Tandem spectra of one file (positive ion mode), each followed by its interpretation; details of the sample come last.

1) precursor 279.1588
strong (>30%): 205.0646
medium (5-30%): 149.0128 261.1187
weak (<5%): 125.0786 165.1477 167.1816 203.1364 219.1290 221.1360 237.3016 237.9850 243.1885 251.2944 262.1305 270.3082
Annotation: Best ion formula, uncertain: C16H23O4+. This scan alone may not settle the call. Much of the strong signal is not assigned to this ion. Retention 14 s.

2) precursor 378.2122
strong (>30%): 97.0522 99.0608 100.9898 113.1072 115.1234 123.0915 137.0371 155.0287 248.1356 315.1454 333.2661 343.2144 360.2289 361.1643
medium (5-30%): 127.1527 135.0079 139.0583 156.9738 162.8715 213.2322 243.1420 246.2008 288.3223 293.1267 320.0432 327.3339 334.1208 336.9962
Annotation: Small ions: 123.0915 C7H11N2+, 115.1234 C6H15N2+, 113.1072 C6H13N2+. Formula: undetermined. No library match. Retention 11 s.

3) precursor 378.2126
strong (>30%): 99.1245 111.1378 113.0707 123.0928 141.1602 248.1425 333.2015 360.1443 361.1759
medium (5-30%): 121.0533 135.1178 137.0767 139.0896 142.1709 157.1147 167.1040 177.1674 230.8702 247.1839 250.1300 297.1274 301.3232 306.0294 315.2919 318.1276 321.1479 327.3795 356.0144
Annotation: Small ions: 113.0707 C5H9N2O+. Formula: undetermined. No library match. Retention 75 s.

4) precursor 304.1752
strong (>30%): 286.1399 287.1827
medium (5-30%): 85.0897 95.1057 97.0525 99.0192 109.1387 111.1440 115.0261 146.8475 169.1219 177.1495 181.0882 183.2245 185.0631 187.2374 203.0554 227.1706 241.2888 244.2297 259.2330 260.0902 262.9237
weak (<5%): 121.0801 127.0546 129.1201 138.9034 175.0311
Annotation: Best ion formula, uncertain: C14H26NO6+. This scan alone may not settle the call. Much of the strong signal is not assigned to this ion. Retention 44 s.

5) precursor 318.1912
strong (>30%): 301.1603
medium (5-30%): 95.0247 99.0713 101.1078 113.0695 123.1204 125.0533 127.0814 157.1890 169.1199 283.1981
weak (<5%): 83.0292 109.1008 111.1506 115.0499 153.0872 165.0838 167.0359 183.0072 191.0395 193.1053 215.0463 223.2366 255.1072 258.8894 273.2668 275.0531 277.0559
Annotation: Best ion formula, uncertain: C15H28NO6+. This scan alone may not settle the call. Retention 80 s.

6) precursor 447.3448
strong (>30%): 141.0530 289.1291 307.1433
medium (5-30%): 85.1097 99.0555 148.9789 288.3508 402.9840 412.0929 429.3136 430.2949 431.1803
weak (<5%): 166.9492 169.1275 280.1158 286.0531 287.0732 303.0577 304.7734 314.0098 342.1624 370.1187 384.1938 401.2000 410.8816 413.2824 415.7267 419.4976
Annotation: Best ion formula, uncertain: C28H47O4+. This scan alone may not settle the call. Much of the strong signal is not assigned to this ion. Retention 6 s.

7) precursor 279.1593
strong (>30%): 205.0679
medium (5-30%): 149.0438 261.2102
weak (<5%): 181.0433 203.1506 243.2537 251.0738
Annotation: Ion formula C16H23O4+; adduct and structure open. This scan alone may not settle the call. Much of the strong signal is not assigned to this ion. Retention 142 s.

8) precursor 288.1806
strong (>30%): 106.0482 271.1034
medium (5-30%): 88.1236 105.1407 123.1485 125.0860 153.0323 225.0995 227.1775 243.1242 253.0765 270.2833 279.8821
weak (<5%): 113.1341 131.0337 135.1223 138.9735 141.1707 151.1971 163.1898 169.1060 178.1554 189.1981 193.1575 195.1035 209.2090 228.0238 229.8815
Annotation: Neutral losses: C2H7N to 243.1242. Best ion formula, uncertain: C14H26NO5+. This scan alone may not settle the call. Much of the strong signal is not assigned to this ion. Retention 61 s.

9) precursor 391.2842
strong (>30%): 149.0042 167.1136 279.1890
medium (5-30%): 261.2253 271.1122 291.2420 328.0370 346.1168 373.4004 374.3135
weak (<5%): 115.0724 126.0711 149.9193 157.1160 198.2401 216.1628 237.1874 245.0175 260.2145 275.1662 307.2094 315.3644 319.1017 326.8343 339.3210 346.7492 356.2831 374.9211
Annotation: Best ion formula, uncertain: C24H39O4+. This scan alone may not settle the call. Much of the strong signal is not assigned to this ion. Retention 153 s.

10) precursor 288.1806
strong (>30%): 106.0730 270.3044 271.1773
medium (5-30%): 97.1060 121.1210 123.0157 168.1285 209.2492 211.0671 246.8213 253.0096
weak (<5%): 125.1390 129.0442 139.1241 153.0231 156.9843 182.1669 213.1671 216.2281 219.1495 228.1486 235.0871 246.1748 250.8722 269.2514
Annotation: Best ion formula, uncertain: C14H26NO5+. This scan alone may not settle the call. Much of the strong signal is not assigned to this ion. Retention 134 s.

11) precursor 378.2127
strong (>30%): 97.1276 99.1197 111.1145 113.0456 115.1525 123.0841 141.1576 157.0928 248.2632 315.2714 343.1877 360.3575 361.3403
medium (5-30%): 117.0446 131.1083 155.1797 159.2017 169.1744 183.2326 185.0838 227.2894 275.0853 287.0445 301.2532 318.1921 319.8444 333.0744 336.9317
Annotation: Neutral losses: C2H4O2 to 318.1921. Small ions: 155.1797 C11H23+, 117.0446 C7H5N2+. Formula: undetermined. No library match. Retention 147 s.

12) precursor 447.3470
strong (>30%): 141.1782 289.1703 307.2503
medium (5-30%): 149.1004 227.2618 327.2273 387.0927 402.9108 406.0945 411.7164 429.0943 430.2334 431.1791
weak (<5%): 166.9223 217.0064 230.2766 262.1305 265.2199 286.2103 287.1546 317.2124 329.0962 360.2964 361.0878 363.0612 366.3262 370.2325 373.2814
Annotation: Best ion formula, uncertain: C28H47O4+. This scan alone may not settle the call. Much of the strong signal is not assigned to this ion. Retention 66 s.

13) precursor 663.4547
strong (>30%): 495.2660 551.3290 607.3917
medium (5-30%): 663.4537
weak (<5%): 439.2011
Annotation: Neutral losses: C4H8 to 607.3917. Assigned ions: 607.3917 C38H56O4P+, 551.3290 C34H48O4P+, 495.2660 C30H40O4P+. Likely Tris(2,4-di-tert-butylphenyl)phosphate, CC(C)(C)c1ccc(OP(=O)(Oc2ccc(C(C)(C)C)cc2C(C)(C)C)Oc2ccc(C(C)(C)C)cc2C(C)(C)C)c(C(C)(C)C)c1 or a close isomer (C42H63O4P, [M+H]+). Class: Organic phosphoric acids and derivatives. Confidence 0.75. Retention 49 s.
Ranked candidates for C42H63O4P [M+H]+: Tris(2,4-di-tert-butylphenyl)phosphate, CC(C)(C)c1ccc(OP(=O)(Oc2ccc(C(C)(C)C)cc2C(C)(C)C)Oc2ccc(C(C)(C)C)cc2C(C)(C)C)c(C(C)(C)C)c1: 40%; tris(3,5-ditert-butylphenyl) phosphate, CC(C)(C)c1cc(OP(=O)(Oc2cc(C(C)(C)C)cc(C(C)(C)C)c2)Oc2cc(C(C)(C)C)cc(C(C)(C)C)c2)cc(C(C)(C)C)c1: 4%; other: 56%

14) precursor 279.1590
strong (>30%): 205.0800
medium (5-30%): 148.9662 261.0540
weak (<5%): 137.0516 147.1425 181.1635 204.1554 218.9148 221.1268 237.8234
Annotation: Ion formula C16H23O4+; adduct and structure open. This scan alone may not settle the call. Much of the strong signal is not assigned to this ion. Retention 79 s.

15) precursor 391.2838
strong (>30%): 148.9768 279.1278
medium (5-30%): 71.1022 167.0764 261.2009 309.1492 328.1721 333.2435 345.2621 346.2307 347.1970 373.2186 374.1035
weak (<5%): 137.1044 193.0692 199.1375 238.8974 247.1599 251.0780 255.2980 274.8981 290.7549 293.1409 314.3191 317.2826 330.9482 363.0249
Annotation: Best ion formula, uncertain: C24H39O4+. Much of the strong signal is not assigned to this ion. Retention 89 s.

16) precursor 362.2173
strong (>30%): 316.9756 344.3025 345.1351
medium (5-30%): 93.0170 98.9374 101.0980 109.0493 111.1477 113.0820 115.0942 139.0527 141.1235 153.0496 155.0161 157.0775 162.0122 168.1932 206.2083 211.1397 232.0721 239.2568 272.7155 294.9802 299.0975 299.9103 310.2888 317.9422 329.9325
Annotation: Small ions: 113.0820 C4H9N4+, 109.0493 C3H9O4+. Formula: undetermined. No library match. Retention 13 s.

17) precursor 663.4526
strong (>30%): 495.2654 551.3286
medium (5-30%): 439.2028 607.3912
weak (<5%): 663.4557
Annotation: Neutral losses: C4H8 to 607.3912. Fragment formulas: 607.3912 C38H56O4P+, 551.3286 C34H48O4P+, 495.2654 C30H40O4P+, 439.2028 C26H32O4P+. Likely Tris(2,4-di-tert-butylphenyl)phosphate, CC(C)(C)c1ccc(OP(=O)(Oc2ccc(C(C)(C)C)cc2C(C)(C)C)Oc2ccc(C(C)(C)C)cc2C(C)(C)C)c(C(C)(C)C)c1 or a close isomer (C42H63O4P, [M+H]+). Class: Organic phosphoric acids and derivatives. Confidence 0.75. Retention 119 s.
Ranked candidates for C42H63O4P [M+H]+: Tris(2,4-di-tert-butylphenyl)phosphate, CC(C)(C)c1ccc(OP(=O)(Oc2ccc(C(C)(C)C)cc2C(C)(C)C)Oc2ccc(C(C)(C)C)cc2C(C)(C)C)c(C(C)(C)C)c1: 40%; tris(3,5-ditert-butylphenyl) phosphate, CC(C)(C)c1cc(OP(=O)(Oc2cc(C(C)(C)C)cc(C(C)(C)C)c2)Oc2cc(C(C)(C)C)cc(C(C)(C)C)c2)cc(C(C)(C)C)c1: 4%; other: 56%

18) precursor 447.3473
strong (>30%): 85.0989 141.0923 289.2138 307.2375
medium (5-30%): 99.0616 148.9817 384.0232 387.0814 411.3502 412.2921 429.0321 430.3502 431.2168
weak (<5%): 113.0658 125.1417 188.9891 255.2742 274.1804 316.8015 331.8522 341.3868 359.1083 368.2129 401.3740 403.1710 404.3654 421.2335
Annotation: Best ion formula, uncertain: C28H47O4+. This scan alone may not settle the call. Retention 129 s.

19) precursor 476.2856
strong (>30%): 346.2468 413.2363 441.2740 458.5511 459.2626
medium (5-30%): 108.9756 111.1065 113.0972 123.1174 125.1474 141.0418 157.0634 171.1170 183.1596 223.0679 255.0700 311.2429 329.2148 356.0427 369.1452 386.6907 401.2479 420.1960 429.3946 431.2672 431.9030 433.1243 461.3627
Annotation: Assigned ions: 431.2672 C23H35N4O4+, 183.1596 C9H19N4+, 123.1174 C9H15+. Best ion formula, uncertain: C24H38N5O5+. Retention 54 s.

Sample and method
Organism or sample type: Homo sapiens
Acquired on: LTQ Orbitrap Velos
Method: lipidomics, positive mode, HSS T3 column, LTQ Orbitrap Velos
Extract: MPLEx chloroform phase (lipids)
Material: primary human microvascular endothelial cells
Treatment: icMERS-CoV infection
Time: 36 h
Study: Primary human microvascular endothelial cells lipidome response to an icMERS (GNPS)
Tags: omics, lipidomics, MERS-CoV
